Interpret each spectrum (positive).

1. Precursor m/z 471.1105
<173.080, 8>
<187.123, 9>
<207.054, 11>
<229.044, 6>
<244.139, 10>
<245.130, 6>
<247.046, 100>
<248.055, 17>
<253.054, 8>
<254.049, 9>
<262.066, 7>
<341.026, 7>
<343.113, 7> "C24H16NaO+"
<343.999, 7>
-> Ion formula C26H16N4NaO4+; adduct and structure open. This scan alone may not settle the call. Estimated probability 0.94. RT = 3.4 min

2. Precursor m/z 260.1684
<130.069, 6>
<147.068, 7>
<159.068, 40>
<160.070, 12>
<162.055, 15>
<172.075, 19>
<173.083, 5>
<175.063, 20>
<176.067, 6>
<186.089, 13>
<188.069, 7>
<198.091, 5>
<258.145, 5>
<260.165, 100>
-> Likely calcium adduct ion: CaC15H26N+. Estimated probability 0.70. RT = 3.6 min

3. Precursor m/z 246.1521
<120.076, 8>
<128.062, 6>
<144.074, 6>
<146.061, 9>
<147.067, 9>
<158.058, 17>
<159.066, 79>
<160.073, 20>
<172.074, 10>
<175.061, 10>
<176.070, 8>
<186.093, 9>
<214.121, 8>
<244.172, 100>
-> Likely calcium adduct ion: CaC14H24N+. Estimated probability 0.59. RT = 3.6 min

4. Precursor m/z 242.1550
<92.056, 11>
<125.093, 11>
<130.068, 10>
<146.066, 10>
<158.058, 12> "C10H8NO+ (loss of C6H12)"
<159.068, 100>
<172.075, 20> "C11H10NO+ (loss of C5H10)"
<174.063, 11>
<184.079, 12>
<185.089, 24>
<186.083, 14>
<198.088, 11>
<200.076, 12>
<202.122, 8> "C13H16NO+ (loss of C3H4)"
-> Best ion formula, uncertain: C16H20NO+. Estimated probability 0.83. RT = 3.7 min

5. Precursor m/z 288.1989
<131.066, 8>
<159.067, 36>
<160.069, 16>
<172.076, 13> "C11H10NO+"
<173.078, 12>
<174.054, 6> "C10H8NO2+"
<176.073, 7>
<184.076, 26>
<186.089, 8>
<198.092, 34>
<199.101, 18>
<270.186, 100> "C18H24NO+ (loss of H2O)"
<271.191, 26>
<286.179, 14>
-> Best ion formula, uncertain: C18H26NO2+. This scan alone may not settle the call. Estimated probability 0.81. RT = 3.8 min

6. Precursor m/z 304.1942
<130.065, 5> "C9H8N+"
<132.049, 6>
<158.063, 7>
<159.067, 19>
<173.083, 7>
<175.070, 8>
<176.070, 11> "C10H10NO2+"
<184.077, 12>
<185.080, 7>
<198.088, 15>
<212.101, 6>
<286.181, 100> "C18H24NO2+ (loss of H2O)"
<287.184, 12>
<288.223, 6>
-> Best ion formula, uncertain: C18H26NO3+. Estimated probability 0.61. RT = 3.9 min

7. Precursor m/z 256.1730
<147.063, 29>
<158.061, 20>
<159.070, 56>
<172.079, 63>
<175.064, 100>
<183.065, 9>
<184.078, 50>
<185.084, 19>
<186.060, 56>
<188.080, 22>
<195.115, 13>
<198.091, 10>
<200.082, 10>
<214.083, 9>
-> Best ion formula, uncertain: C17H22NO+. This scan alone may not settle the call. Much of the strong signal is not assigned to this ion. RT = 4.1 min

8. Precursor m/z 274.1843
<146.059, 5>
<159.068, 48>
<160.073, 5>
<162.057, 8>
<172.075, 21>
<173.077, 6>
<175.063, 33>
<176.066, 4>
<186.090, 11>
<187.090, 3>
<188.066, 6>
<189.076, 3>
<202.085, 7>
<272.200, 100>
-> Likely calcium adduct ion: CaC16H28N+. Estimated probability 0.73. RT = 4.2 min

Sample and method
Sample origin: Pseudomonas aeruginosa
Acquired on: microTOF LC
Preparation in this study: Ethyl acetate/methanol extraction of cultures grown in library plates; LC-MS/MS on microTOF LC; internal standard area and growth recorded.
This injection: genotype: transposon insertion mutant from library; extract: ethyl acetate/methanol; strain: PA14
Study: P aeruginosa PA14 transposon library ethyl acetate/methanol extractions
Keywords: proteomics
